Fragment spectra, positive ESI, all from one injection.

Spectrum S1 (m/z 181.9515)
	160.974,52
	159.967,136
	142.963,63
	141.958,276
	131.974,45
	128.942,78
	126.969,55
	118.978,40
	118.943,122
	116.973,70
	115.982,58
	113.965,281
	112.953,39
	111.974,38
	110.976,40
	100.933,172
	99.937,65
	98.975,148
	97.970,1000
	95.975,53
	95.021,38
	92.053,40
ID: Reads as inorganic or metal-containing ion. (p = 0.80). Retention 16.6 min.

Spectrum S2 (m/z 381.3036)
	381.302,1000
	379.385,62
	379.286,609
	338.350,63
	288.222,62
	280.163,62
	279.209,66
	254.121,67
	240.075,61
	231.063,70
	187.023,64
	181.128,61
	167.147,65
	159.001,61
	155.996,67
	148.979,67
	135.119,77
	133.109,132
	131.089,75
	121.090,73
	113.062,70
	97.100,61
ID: Small ions: 97.100 C7H13+. Retention 12.5 min.

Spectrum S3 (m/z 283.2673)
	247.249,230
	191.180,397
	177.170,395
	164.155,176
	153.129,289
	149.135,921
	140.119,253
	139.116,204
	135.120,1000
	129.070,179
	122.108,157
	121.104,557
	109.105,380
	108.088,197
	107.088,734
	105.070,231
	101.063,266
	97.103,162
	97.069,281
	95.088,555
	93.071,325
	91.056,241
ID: Mass differences fit 2 H2O to 247.249. Small ions: 153.129 C10H17O+. Retention 12.5 min.

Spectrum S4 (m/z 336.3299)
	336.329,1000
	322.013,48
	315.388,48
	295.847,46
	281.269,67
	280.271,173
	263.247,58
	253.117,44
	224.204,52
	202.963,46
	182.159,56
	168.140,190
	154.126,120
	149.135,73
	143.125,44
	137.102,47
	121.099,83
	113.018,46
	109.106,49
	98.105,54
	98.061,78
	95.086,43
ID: Ion formula probably C22H42NO+. A better scan would help confirm this. Retention 13.2 min.

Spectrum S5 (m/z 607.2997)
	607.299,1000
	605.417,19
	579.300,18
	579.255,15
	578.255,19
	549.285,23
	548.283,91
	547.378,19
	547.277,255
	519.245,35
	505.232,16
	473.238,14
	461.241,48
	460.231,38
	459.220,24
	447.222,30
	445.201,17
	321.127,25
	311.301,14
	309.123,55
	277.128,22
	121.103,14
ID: Mass differences fit C2H4O2 to 547.277, C6H10O4 to 461.241. Retention 13.2 min.

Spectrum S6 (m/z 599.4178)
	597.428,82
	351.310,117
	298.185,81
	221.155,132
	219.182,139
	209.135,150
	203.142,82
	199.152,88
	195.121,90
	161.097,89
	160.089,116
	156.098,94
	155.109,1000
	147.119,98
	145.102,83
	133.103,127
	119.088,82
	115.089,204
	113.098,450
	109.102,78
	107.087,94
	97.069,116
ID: Small ions: 145.102 C11H13+, 109.102 C8H13+, 107.087 C8H11+. Retention 12.6 min.

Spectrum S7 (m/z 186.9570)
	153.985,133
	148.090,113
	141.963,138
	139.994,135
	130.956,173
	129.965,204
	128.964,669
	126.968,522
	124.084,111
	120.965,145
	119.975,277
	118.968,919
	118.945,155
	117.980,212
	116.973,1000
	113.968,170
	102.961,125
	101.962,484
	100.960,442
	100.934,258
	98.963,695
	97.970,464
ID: Reads as inorganic or metal-containing ion. (p = 0.80). Retention 16.5 min.

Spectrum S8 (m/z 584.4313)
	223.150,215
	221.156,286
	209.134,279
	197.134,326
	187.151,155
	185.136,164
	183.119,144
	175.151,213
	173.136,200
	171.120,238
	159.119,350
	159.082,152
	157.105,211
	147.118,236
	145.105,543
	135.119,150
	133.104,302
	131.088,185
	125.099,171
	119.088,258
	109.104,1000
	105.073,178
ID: Small ions: 135.119 C10H15+. Retention 12.8 min.

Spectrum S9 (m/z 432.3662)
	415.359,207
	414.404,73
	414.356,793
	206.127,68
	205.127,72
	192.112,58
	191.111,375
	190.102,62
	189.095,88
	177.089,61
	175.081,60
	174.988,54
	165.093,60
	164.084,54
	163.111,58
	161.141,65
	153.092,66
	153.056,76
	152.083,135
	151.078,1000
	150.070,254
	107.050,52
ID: Mass differences fit H2O to 414.356. Small ions: 161.141 C6H17N4O+. Retention 12.8 min.

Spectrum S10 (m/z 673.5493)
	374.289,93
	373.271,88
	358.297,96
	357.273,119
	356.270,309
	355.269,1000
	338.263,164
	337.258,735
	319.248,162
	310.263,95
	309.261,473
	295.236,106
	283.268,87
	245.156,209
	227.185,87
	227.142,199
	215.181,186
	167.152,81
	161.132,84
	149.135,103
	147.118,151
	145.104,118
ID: C42H73O6+; most likely C42H72O6 as [M+H]+. No structure assigned. Likely class: Steroids and steroid derivatives. (p = 0.92). Retention 13.9 min.
Assigned peaks: 147.118 = C11H15+; 161.132 = C12H17+; 215.181 = C16H23+; 227.142 = C16H19O+; 245.156 = C16H21O2+; 309.261 = C23H33+; 319.248 = C17H35O5+; 337.258 = C17H37O6+; 373.271 = C24H37O3+
Structure candidates for C42H72O6 [M+H]+, most likely first: CCCCCCC(O)CCCCCCCCCCC(=O)OC1CCC2(C)C(CCC3C2CC(=O)C2(C)C(C(C)CCC(=O)O)CCC32)C1 (in silico), p=9%; CCCCCCCCC=CCCCCCCCC(=O)OC1CCC2(C)C(C1)CC(O)C1C2CC(O)C2(C)C(C(C)CCC(=O)O)CCC12, p=7%; other, p=84%

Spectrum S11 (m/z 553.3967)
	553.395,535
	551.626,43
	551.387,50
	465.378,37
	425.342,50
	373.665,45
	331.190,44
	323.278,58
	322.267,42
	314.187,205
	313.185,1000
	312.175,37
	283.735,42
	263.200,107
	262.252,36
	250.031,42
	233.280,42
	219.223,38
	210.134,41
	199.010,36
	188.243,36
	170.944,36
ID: Ion formula probably C30H58NaO5S+. (p = 0.67). Retention 14.4 min.
Assigned peaks: 313.185 = C17H29O3S+; 553.395 = precursor
Structure candidates for C30H58O5S [M+Na]+, most likely first: Didodecyl 3,3'-sulphinylbispropionate, CCCCCCCCCCCCOC(=O)CC[S+]([O-])CCC(=O)OCCCCCCCCCCCC, p=34%; other, p=66%

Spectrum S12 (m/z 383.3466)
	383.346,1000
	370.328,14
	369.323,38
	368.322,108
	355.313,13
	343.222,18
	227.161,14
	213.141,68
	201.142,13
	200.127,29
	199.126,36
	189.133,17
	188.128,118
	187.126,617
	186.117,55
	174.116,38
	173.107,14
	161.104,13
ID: Ion formula probably C26H43N2+. A better scan would help confirm this. Retention 15.1 min.

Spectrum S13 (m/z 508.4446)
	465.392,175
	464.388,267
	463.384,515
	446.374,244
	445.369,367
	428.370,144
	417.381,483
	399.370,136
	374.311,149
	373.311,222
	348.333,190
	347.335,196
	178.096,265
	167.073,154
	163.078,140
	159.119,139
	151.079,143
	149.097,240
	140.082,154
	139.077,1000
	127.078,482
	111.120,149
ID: Mass differences fit C2H7N to 463.384, C3H9NO2 to 417.381. Retention 13.7 min.

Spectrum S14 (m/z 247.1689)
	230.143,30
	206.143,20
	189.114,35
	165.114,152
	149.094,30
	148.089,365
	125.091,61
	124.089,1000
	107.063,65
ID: Ion formula probably C12H19N6+. A better scan would help confirm this. Some main peaks are unassigned, so the spectrum may be mixed. Retention 16.2 min.

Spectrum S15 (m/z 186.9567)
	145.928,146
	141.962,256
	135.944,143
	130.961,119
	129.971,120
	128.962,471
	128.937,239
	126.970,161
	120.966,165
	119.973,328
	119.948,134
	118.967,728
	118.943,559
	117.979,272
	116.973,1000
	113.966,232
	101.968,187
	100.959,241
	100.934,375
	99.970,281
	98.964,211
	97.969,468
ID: Reads as inorganic or metal-containing ion. A better scan would help confirm this. (p = 0.78). Retention 16.6 min.

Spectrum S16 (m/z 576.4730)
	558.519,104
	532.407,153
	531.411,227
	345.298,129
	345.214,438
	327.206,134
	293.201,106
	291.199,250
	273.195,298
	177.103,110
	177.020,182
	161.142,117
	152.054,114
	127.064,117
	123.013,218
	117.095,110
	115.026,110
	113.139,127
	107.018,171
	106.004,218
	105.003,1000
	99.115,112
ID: Small ions: 99.115 C7H15+. Retention 14.4 min.

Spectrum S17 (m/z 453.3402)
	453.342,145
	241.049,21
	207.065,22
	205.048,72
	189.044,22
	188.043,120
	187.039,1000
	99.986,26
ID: Ion formula probably C30H45O3+. A better scan would help confirm this. (p = 0.61). Retention 14.4 min.
Assigned peaks: 187.039 = C11H7O3+

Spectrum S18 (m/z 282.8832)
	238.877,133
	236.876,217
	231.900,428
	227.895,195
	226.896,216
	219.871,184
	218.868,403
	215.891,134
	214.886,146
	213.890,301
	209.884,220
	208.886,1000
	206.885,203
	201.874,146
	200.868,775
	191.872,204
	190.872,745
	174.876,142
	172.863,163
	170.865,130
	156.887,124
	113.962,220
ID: Reads as inorganic or metal-containing ion. (p = 0.80). Retention 16.5 min.

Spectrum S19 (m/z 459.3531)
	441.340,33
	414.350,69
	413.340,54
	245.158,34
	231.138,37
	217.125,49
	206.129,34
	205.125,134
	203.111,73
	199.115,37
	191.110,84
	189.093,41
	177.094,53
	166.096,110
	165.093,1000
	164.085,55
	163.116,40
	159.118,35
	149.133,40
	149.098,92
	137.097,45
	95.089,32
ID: Candidate ion formulas, none certain: C26H51O4S+ (94% of fragment height). Retention 12.7 min.

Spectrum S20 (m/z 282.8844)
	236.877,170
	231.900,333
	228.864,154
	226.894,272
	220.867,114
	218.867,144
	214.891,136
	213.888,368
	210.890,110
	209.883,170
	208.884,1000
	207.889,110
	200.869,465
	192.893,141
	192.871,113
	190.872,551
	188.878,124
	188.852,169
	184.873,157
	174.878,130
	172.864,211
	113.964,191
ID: Reads as inorganic or metal-containing ion. (p = 0.80). Retention 16.4 min.

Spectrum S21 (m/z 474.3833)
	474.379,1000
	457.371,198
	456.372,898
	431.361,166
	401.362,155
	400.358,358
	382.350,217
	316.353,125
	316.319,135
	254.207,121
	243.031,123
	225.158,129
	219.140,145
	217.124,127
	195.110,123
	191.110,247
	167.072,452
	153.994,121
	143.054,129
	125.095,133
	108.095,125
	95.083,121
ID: Candidate ion formulas, none certain: C26H52NO6+ (69% of fragment height). Mass differences fit H2O to 456.372. Retention 14.2 min.

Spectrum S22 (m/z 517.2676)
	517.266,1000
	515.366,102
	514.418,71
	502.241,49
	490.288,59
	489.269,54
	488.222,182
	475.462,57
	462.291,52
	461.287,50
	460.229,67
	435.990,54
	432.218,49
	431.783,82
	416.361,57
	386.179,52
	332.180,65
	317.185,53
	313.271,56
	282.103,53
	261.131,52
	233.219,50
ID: Mass differences fit CO to 489.269. Retention 14.7 min.

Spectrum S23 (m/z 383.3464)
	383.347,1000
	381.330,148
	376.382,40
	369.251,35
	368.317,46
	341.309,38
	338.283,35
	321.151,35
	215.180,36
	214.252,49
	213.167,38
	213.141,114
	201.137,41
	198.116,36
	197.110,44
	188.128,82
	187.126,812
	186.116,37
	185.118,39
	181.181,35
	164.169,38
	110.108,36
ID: Ion formula probably C26H43N2+. A better scan would help confirm this. Retention 15.0 min.

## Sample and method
Source: Homo sapiens
MS platform: maXis
Study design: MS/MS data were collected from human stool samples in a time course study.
Method: maXis instrument, MS/MS
Material: stool
Project: Human Stool Study from Human Stool
Keywords: Human, Time Course, Stool
Accession: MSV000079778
